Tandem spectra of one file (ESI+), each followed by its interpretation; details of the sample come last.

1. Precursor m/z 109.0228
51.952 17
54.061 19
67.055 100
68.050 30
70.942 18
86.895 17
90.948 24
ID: No confident formula. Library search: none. Retention 5.9 min.

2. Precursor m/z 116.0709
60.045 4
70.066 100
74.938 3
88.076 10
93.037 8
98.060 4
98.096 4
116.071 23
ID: Likely Proline, O=C(O)C1CCCN1 (C5H9NO2, [M+H]+). Retention 5.9 min.
Peak assignments: 70.066 = C4H8N+ pyrrolinium (proline/pyrrolidine immonium) | 88.076 = C4H10NO+ (CO lost) | 116.071 = C5H10NO2+ precursor
Structure candidates for C5H9NO2 [M+H]+, most likely first: Proline, O=C(O)C1CCCN1 (72%) | not listed (28%)

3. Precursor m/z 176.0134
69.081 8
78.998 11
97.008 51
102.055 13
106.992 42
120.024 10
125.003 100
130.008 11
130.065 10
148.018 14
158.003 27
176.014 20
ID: Mass differences fit H2O to 158.003, CO to 148.018, CH2O2 to 130.008. No confident formula. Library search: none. Retention 6.0 min.

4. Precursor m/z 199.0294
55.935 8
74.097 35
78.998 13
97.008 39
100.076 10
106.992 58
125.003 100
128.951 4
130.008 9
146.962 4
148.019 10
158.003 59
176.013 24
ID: No confident formula. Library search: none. Retention 6.0 min.

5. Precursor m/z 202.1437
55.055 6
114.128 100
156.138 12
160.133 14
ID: Likely N-Acetylaminooctanoic acid, CCCCCCC(NC(C)=O)C(=O)O (C10H19NO3, [M+H]+). Retention 6.0 min.
Peak assignments: 55.055 = C4H7+ | 114.128 = C7H16N+ (C3H4O3 lost) | 156.138 = C9H18NO+ (CH2O2 lost) | 160.133 = C8H18NO2+ (C2H2O lost)
Structure candidates for C10H19NO3 [M+H]+, most likely first: N-Acetylaminooctanoic acid, CCCCCCC(NC(C)=O)C(=O)O (73%) | not listed (27%)

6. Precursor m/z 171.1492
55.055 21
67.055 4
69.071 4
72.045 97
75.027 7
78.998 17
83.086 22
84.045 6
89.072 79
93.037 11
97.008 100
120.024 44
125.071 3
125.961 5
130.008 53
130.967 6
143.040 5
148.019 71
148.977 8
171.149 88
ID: Ion C9H19N2O+, likely [M+H]+ of C9H18N2O; structure open. Retention 6.1 min.

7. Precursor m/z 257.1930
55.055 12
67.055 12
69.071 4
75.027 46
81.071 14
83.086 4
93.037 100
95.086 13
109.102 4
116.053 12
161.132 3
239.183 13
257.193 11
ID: Reads as aluminium adduct ion (AlC13H28NO2+). Retention 6.1 min.

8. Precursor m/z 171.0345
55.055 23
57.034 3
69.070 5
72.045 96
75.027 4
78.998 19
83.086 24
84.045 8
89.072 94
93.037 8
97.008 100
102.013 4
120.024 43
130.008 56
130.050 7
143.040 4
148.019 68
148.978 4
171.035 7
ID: Fragments with one fitting formula: 84.045 C4H6NO+, 55.055 C4H7+. No confident formula. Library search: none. Retention 6.1 min.

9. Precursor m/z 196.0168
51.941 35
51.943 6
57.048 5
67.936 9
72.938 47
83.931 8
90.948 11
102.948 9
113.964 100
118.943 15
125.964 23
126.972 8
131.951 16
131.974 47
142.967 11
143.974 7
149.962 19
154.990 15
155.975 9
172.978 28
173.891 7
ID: Reads as inorganic or metal-containing ion. Retention 6.1 min.

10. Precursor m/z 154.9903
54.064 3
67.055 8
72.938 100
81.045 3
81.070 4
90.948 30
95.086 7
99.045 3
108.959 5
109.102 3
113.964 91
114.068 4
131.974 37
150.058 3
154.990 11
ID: Reads as inorganic or metal-containing ion. Retention 6.2 min.

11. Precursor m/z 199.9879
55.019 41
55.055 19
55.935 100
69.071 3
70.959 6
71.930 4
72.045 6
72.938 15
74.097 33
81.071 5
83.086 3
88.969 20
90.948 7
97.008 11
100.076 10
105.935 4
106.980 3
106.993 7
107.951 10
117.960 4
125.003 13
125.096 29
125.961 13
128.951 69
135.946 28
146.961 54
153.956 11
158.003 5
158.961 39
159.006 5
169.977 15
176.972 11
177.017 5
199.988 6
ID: Reads as inorganic or metal-containing ion. Retention 6.2 min.

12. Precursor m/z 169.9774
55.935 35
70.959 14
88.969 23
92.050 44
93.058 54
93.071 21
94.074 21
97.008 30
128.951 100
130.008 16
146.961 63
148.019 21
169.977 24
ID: Reads as inorganic or metal-containing ion. Retention 6.2 min.

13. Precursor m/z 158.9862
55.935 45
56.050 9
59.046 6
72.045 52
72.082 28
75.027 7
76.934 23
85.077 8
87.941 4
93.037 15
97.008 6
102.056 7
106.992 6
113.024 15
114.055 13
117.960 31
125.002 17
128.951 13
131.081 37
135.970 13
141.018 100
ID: No confident formula. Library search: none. Retention 6.3 min.

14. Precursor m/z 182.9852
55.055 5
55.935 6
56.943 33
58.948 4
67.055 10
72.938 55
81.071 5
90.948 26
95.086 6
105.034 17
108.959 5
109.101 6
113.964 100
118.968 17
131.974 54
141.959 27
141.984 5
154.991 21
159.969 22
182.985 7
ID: Reads as inorganic or metal-containing ion. This scan alone may not settle the call. Retention 6.3 min.

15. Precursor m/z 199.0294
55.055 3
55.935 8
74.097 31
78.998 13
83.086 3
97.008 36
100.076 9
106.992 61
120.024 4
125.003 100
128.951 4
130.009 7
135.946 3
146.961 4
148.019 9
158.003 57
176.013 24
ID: No confident formula. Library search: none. Retention 6.4 min.

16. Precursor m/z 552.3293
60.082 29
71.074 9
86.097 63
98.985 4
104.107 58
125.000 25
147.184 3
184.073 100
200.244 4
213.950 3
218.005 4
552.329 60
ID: A weak lead: LPC 18:2;O2, C26H50NO9P, [M+H]+. Retention 6.4 min.
Peak assignments: 60.082 = C3H10N+ | 86.097 = C5H12N+ | 104.107 = C5H14NO+ | 125.000 = C2H6O4P+ | 184.073 = C5H15NO4P+ | 552.329 = C26H51NO9P+ precursor

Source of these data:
Source: Mus musculus domesticus
Mass spectrometer: Q Exactive
Material: serum
Study: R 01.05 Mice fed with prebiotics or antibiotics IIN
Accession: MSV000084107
